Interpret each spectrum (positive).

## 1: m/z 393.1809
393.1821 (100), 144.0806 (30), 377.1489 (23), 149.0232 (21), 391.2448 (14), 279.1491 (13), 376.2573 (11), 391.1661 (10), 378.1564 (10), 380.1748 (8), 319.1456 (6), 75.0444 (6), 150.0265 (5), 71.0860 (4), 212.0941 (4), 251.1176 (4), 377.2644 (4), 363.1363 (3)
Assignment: Low-mass fragments fit 144.0806 C10H10N+, 75.0444 C3H7O2+, 71.0860 C5H11+. Ranked ion formulas (unconfirmed): C23H25N2O4+ 0.42. RT = 1907 s

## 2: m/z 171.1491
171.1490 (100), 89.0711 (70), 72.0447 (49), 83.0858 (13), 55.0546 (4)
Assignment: Ion C9H19N2O+, likely [M+H]+ of C9H18N2O; structure open. RT = 1908 s.
Ranked candidates for C9H18N2O [M+H]+: 0.14 3-Cyclohexyl-1,1-dimethylurea, CN(C)C(=O)NC1CCCCC1; 0.86 none of these

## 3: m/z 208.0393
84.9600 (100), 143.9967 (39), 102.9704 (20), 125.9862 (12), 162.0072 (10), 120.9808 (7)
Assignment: Probably not a sample metabolite as such: calcium adduct ion, CaC7H10N3O2+. RT = 1908 s

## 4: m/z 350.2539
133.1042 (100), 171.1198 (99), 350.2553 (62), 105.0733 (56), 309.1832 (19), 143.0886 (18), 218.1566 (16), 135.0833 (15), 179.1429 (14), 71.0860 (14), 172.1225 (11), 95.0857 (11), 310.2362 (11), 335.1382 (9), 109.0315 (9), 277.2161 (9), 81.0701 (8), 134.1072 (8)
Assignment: Low-mass fragments fit 95.0857 C7H11+, 81.0701 C6H9+, 71.0860 C5H11+. RT = 1908 s

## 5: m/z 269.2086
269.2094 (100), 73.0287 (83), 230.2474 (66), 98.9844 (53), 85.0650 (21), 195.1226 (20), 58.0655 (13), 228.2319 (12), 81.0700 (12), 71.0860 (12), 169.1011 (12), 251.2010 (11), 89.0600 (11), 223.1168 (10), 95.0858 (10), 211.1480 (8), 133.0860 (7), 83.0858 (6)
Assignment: Low-mass fragments fit 89.0600 C4H9O2+, 71.0860 C5H11+, 58.0655 C3H8N+. RT = 1910 s

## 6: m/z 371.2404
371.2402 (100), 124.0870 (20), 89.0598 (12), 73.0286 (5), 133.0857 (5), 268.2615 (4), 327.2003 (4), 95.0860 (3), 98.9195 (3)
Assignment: Low-mass fragments fit 95.0860 C7H11+, 89.0598 C4H9O2+, 73.0286 C3H5O2+. RT = 1917 s

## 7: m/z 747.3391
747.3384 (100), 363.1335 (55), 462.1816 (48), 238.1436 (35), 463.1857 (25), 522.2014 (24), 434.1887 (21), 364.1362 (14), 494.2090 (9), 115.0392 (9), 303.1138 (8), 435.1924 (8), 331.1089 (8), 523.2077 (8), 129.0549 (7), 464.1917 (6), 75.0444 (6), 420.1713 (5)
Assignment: Low-mass fragments fit 129.0549 C6H9O3+, 115.0392 C5H7O3+, 75.0444 C3H7O2+. RT = 1918 s

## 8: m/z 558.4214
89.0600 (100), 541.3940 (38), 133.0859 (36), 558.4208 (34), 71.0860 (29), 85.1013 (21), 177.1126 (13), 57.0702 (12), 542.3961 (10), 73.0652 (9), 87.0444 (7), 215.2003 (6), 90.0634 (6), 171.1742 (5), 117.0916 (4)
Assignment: Precursor loses NH3 to 541.3940. Tentatively CCCCCCCCCOCCOCCOCCOCCOCCOCCOCCOCCOCCO (C27H56O10, [M+NH4]+). Likely class: Organooxygen compounds. RT = 1918 s.
Ranked candidates for C27H56O10 [M+NH4]+: 0.53 CCCCCCCCCOCCOCCOCCOCCOCCOCCOCCOCCOCCO; 0.47 none of these

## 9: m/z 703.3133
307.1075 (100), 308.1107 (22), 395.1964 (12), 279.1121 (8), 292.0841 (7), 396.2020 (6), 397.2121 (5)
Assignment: Ranked ion formulas (unconfirmed): C38H44FN4O8+ 0.84. Top candidate: [M+H]+ of C38H43FN4O8. RT = 1919 s

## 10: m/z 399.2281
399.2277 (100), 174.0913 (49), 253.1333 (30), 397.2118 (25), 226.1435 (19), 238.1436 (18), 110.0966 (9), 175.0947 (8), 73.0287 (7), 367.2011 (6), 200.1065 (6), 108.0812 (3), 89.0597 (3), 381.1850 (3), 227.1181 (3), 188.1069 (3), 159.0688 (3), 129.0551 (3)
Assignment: Precursor loses CH4O to 367.2011. [M+H]+ of C23H30N2O4; probably Mitragynine, CCC1CN2CCc3c([nH]c4cccc(OC)c34)C2CC1C(=COC)C(=O)OC or a near isomer. RT = 1920 s

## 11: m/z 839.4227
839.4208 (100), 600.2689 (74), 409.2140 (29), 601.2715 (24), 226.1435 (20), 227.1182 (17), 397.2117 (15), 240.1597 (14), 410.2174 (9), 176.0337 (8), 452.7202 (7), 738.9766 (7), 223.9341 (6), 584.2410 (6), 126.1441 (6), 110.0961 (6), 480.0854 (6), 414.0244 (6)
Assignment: Low-mass fragments fit 110.0961 C7H12N+. RT = 1922 s

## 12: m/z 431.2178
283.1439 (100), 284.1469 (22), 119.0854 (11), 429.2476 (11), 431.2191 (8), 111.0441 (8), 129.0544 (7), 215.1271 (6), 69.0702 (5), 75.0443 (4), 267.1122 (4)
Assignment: Low-mass fragments fit 119.0854 C9H11+. Ranked ion formulas (unconfirmed): C23H31N2O6+ 0.30. RT = 1925 s

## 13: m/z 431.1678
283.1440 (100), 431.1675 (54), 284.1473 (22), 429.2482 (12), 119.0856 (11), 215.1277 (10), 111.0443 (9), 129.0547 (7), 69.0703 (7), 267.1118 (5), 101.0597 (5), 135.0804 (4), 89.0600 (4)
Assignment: Composition C21H28NaO8+; not identified further. This ion alone may not settle the call. RT = 1926 s

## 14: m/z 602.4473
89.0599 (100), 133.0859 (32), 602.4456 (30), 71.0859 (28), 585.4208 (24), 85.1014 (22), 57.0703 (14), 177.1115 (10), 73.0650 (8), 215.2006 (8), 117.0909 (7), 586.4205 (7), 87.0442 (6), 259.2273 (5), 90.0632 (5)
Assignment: Precursor loses NH3 to 585.4208. Tentatively CCCCCCCCCOCCOCCOCCOCCOCCOCCOCCOCCOCCOCCO (C29H60O11, [M+NH4]+). RT = 1927 s.
Ranked candidates for C29H60O11 [M+NH4]+: 0.59 CCCCCCCCCOCCOCCOCCOCCOCCOCCOCCOCCOCCOCCO; 0.41 none of these

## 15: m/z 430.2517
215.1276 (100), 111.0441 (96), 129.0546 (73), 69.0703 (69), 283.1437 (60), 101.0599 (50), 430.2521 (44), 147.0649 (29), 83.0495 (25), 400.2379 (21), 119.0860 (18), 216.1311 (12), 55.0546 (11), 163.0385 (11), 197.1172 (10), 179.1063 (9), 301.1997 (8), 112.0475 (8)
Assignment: Tentatively CC1(C)COC(=O)CCCCC(=O)OCC(C)(C)COC(=O)CCCCC(=O)OC1 (C22H36O8, [M+H]+). What was isolated is the M+1 isotope of that ion. RT = 1929 s

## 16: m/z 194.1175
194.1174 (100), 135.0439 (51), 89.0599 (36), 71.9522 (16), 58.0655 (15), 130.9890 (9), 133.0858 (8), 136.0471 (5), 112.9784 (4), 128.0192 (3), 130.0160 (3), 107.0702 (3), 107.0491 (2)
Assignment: Precursor loses C3H9N to 135.0439. Composition C11H16NO2+; not identified further. This scan alone may not settle the call. RT = 1932 s.
Ranked candidates for C11H16NO2 [M]+: 0.37 (4-carboxyphenyl)methyl-trimethylazanium, C[N+](C)(C)Cc1ccc(C(=O)O)cc1; 0.63 none of these

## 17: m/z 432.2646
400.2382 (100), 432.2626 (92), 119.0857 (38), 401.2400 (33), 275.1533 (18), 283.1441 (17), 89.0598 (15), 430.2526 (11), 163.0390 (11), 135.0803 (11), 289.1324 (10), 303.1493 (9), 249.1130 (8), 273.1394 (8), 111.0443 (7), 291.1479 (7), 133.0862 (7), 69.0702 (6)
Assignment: Precursor loses CH4O to 400.2382. Best ion formula, uncertain: C27H34N3O2+. RT = 1932 s

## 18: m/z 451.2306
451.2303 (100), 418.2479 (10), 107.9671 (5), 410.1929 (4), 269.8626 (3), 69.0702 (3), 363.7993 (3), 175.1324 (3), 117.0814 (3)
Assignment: Composition C22H36NaO8+; not identified further. This ion alone may not settle the call. RT = 1936 s

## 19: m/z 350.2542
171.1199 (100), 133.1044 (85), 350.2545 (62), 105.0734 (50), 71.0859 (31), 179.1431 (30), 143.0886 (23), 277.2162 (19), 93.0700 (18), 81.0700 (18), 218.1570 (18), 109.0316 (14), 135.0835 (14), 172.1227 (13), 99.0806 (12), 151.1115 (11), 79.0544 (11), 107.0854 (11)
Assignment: Low-mass fragments fit 93.0700 C7H9+, 81.0700 C6H9+, 71.0859 C5H11+. RT = 1940 s

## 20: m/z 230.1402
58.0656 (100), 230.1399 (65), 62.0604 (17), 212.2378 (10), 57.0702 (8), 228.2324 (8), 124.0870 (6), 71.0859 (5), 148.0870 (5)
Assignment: Best ion formula, uncertain: C12H16N5+. RT = 1942 s.
Ranked candidates for C12H15N5 [M+H]+: 0.12 Cc1cc(C)nc(Nc2nc(C)cc(C)n2)n1; 0.12 Cc1cc(Nc2cc(C)nc(C)n2)nc(C)n1; 0.04 Cc1cc(Nc2nc(C)cc(C)n2)nc(C)n1 (in silico); 0.72 none of these

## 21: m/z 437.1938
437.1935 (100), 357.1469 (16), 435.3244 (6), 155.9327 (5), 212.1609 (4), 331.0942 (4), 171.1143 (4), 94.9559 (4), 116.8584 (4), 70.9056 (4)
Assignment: Best ion formula, uncertain: C24H30NaO6+. RT = 1942 s

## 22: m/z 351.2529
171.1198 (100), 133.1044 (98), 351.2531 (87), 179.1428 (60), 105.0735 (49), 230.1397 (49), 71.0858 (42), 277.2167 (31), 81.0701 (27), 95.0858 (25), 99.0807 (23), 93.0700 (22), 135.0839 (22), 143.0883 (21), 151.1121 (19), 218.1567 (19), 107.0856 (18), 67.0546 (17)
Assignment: Composition C21H35O4+; not identified further. RT = 1944 s

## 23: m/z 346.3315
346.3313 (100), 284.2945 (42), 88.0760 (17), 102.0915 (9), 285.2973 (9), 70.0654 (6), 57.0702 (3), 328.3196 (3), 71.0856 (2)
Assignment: Tentatively 2-[2-(2-hydroxyethoxy)ethyl-tetradecylamino]ethanol, CCCCCCCCCCCCCCN(CCO)CCOCCO or a related isomer (C20H43NO3, [M+H]+). RT = 1945 s.
Ranked candidates for C20H43NO3 [M+H]+: 0.54 2-[2-(2-hydroxyethoxy)ethyl-tetradecylamino]ethanol, CCCCCCCCCCCCCCN(CCO)CCOCCO; 0.46 none of these

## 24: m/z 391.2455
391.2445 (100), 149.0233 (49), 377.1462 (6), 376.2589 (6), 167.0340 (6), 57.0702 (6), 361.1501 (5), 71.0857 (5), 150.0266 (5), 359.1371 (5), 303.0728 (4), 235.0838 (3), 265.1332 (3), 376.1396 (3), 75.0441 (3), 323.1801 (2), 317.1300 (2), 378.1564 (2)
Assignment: Best ion formula, uncertain: C21H36NaO5+. The call may need more than this one scan. RT = 1947 s

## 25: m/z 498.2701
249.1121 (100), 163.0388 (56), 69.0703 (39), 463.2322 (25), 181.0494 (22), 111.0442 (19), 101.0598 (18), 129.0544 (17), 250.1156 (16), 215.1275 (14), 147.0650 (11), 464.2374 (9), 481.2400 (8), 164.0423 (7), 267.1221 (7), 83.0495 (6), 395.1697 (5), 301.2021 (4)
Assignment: Precursor loses H2O + NH3 to 463.2322. Low-mass fragments fit 83.0495 C5H7O+, 69.0703 C5H9+. RT = 1950 s

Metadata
Source: Mitragyna speciosa
Instrument: Q Exactive Plus
Method: positive mode, Q Exactive Plus
Material: leaf
Strain: red vein
Project: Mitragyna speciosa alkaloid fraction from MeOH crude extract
